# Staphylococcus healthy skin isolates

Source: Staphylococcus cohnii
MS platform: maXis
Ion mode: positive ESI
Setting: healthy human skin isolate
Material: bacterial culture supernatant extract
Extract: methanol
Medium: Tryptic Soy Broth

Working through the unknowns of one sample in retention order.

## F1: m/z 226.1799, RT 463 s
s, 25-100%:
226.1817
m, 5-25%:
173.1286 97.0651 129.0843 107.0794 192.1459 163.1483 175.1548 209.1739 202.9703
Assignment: The ion is C13H24NO2+. This scan alone may not settle the call.

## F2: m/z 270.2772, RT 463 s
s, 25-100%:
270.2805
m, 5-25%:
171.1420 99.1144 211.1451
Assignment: Best ion formula, uncertain: C17H36NO+. This scan alone may not settle the call.

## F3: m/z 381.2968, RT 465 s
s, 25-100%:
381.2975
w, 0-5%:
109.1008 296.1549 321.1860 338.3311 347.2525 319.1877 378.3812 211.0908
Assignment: The ion is C21H42NaO4+. Another ion of the same compound would help confirm this.

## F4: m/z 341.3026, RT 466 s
s, 25-100%:
341.3004
m, 5-25%:
95.0867 [C7H11+]
w, 0-5%:
109.1031 267.2630 139.1115 [C9H15O+] 113.0977 [C7H13O+] 125.1318 [C9H17+] 165.1650 [C12H21+] 321.1362 207.2151
Assignment: Best ion formula, uncertain: C21H41O3+. This scan alone may not settle the call. (p = 0.82)

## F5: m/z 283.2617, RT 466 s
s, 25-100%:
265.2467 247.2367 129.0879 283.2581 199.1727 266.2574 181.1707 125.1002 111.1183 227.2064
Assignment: By mass alone: 111.1183 C8H15+.

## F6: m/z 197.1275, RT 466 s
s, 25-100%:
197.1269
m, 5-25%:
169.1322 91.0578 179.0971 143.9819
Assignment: Best ion formula, uncertain: C10H17N2O2+.

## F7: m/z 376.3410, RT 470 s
s, 25-100%:
341.3013 [C21H41O3+] 267.2670 [C18H35O+] 359.3123 [C21H43O4+]
m, 5-25%:
342.3111 360.3196 268.2681 285.2762 [C18H37O2+] 342.2692 97.1029 [C7H13+] 95.0887
Assignment: Probably MG 18:0, C21H42O4, as [M+NH4]+. (p = 0.72)

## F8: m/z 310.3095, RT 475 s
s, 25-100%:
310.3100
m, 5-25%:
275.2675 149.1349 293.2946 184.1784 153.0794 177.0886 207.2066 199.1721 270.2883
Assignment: Best ion formula, uncertain: C20H40NO+. This scan alone may not settle the call.

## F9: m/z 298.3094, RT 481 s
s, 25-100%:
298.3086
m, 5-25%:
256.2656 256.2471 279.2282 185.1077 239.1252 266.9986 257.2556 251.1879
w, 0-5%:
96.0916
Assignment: Best ion formula, uncertain: C19H40NO+.

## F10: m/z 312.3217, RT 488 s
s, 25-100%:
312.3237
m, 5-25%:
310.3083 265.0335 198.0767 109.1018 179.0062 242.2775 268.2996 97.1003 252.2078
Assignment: Best ion formula, uncertain: C20H42NO+. This scan alone may not settle the call.

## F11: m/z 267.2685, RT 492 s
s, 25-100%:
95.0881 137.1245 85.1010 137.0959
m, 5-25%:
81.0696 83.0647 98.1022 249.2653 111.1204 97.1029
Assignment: The ion is C18H35O+. This scan alone may not settle the call. Much of the strong signal is not assigned to this ion.

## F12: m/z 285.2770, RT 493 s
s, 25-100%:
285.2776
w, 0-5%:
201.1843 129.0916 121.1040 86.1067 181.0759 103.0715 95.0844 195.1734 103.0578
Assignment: Best ion formula, uncertain: C18H37O2+.

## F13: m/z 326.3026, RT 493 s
s, 25-100%:
285.2760 [C18H37O2+] 256.2642 [C16H34NO+] 267.2679 [C18H35O+] 97.1039 268.2695
m, 5-25%:
303.2895 267.2417 109.1002 [C8H13+] 286.2745 [C17H36NO2+] 111.1177 [C8H15+]
Assignment: Best ion formula, uncertain: C20H40NO2+. (p = 0.84)

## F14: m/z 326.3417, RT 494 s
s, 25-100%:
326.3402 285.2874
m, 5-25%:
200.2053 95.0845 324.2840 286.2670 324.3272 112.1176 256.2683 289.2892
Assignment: Best ion formula, uncertain: C21H44NO+. This scan alone may not settle the call.

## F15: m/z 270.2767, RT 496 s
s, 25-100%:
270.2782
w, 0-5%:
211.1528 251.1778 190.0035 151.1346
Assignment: Best ion formula, uncertain: C17H36NO+. This scan alone may not settle the call.

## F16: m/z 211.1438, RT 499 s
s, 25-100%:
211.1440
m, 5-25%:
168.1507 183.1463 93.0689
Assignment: Best ion formula, uncertain: C11H19N2O2+.

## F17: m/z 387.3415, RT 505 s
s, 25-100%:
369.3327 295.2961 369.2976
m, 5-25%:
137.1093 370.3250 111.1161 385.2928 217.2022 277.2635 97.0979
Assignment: The ion is C23H47O4+. This scan alone may not settle the call. Much of the strong signal is not assigned to this ion.

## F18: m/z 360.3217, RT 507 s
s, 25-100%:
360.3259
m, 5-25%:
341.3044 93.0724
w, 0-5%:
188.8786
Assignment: The ion is C22H43NNaO+. Another ion of the same compound would help confirm this.

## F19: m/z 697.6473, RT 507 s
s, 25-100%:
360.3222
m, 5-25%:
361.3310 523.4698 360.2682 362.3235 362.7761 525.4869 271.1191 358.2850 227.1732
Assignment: Best ion formula, uncertain: C44H86N2NaO2+. This scan alone may not settle the call. (p = 0.53)

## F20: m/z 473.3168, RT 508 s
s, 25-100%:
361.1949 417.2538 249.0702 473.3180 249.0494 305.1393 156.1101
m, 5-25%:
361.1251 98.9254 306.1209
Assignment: The ion is C29H46O3P+. This scan alone may not settle the call.

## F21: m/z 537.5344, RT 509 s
s, 25-100%:
282.2759 [C18H36NO+] 537.5309 [C34H69N2O2+ (precursor)] 299.2993 281.2837 [C19H37O+]
m, 5-25%:
282.2436 [C17H32NO2+] 97.1061 283.2782 81.0721 333.8355 285.8079
Assignment: [M+H]+ of C34H68N2O2; a weak lead is N-[2-(hexadecanoylamino)ethyl]hexadecanamide, CCCCCCCCCCCCCCCC(=O)NCCNC(=O)CCCCCCCCCCCCCCC or something close to it. This scan alone may not settle the call. (p = 0.70).
Candidates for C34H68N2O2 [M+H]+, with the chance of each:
- N-[2-(hexadecanoylamino)ethyl]hexadecanamide, CCCCCCCCCCCCCCCC(=O)NCCNC(=O)CCCCCCCCCCCCCCC 70%
- not listed 30%

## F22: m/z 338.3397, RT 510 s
s, 25-100%:
338.3413 [C22H44NO+ (precursor)]
m, 5-25%:
321.3107
w, 0-5%:
303.3067 [C22H39+] 97.1023 [C7H13+] 170.1549 [C10H20NO+] 322.3102 [C21H40NO+] 111.1165 [C8H15+] 97.0647 [C6H9O+] 142.1221 [C8H16NO+] 254.2511
Assignment: The ion is C22H44NO+. (p = 0.92)

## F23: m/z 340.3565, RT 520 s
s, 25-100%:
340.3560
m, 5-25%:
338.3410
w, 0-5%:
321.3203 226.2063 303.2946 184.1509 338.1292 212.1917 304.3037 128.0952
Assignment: The ion is C22H46NO+. This scan alone may not settle the call.

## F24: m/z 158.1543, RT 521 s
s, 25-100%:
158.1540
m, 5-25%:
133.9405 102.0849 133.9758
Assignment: Best ion formula, uncertain: C9H20NO+. This scan alone may not settle the call.

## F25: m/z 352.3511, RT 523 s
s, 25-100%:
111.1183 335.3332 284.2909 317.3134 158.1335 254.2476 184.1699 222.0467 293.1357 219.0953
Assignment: Losses from the precursor: H2O + NH3 to 317.3134, C5H8 to 284.2909. By mass alone: 111.1183 C8H15+.

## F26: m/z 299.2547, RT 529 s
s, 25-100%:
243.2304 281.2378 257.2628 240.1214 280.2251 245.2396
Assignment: Best ion formula, uncertain: C18H35O3+. This scan alone may not settle the call.

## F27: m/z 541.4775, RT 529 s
s, 25-100%:
299.2566 [C18H35O3+] 523.4785
m, 5-25%:
300.2645 95.0850 [C7H11+]
w, 0-5%:
524.4899 243.2316 [C15H31O2+] 283.2639
Assignment: Best ion formula, uncertain: C33H65O5+. This scan alone may not settle the call. (p = 0.76)

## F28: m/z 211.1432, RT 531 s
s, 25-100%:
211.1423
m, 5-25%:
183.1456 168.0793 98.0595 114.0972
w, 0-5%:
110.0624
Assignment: Best ion formula, uncertain: C11H19N2O2+.

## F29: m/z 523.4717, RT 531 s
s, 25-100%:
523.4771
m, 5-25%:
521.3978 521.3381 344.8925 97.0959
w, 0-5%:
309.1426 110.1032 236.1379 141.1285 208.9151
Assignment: Best ion formula, uncertain: C33H63O4+. Another ion of the same compound would help confirm this.

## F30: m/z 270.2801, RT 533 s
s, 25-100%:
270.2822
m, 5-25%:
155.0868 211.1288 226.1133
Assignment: Best ion formula, uncertain: C17H36NO+. This scan alone may not settle the call.
